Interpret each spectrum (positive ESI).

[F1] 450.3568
122.0334:15 149.0221:100[C8H5O3+] 153.0864:16 165.0717:56[C13H9+] 179.9713:15
Assignment: Tentative composition C27H48NO4+. Confidence 0.52. Eluted at 191 s. CE 20.

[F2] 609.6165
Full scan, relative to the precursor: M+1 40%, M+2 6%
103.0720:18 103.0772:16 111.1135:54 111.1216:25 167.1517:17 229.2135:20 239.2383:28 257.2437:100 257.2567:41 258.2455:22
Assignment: By mass alone: 103.0772 C5H11O2+. Eluted at 418 s. CE 20.

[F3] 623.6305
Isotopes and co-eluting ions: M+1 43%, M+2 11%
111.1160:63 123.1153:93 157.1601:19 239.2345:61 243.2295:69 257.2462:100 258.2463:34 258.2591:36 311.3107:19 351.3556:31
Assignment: Candidate ion formulas, none certain: C41H83O3+ 0.67. If right, neutral C41H82O3, [M+H]+. Under C41H83O3+: fragments: 257.2462 C16H33O2+, 243.2295 C15H31O2+, 239.2345 C16H31O+, 157.1601 C10H21O+, 123.1153 C9H15+, 111.1160 C8H15+. Eluted at 433 s. CE 20.

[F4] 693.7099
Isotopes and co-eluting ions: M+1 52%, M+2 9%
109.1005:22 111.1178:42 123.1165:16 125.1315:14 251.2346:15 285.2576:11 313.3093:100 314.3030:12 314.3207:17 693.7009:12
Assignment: Candidate ion formulas, none certain: C46H93O3+ 0.74. If right, neutral C46H92O3, [M+H]+. Under C46H93O3+: main product ions: 313.3093 C20H41O2+, 251.2346 C17H31O+, 125.1315 C9H17+, 123.1165 C9H15+, 111.1178 C8H15+, 109.1005 C8H13+. Eluted at 496 s. CE 20.

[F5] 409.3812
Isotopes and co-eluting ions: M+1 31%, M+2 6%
109.1025:100[C8H13+] 119.0803:60 121.1020:99[C9H13+] 133.1014:57[C10H13+] 135.1186:94[C10H15+] 137.1331:47[C10H17+] 138.1250:86 149.1330:57[C11H17+] 163.1540:51 205.1993:44
Assignment: Tentative composition C30H49+. A better scan would help confirm this. Confidence 0.82. Eluted at 588 s. CE 20.

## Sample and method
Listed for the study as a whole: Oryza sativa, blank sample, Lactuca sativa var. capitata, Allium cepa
Instrument: Waters Xevo G2 Q-Tof
Run details: tissue: pericarp; organism: Citrullus lanatus subsp. Vulgaris
Dataset: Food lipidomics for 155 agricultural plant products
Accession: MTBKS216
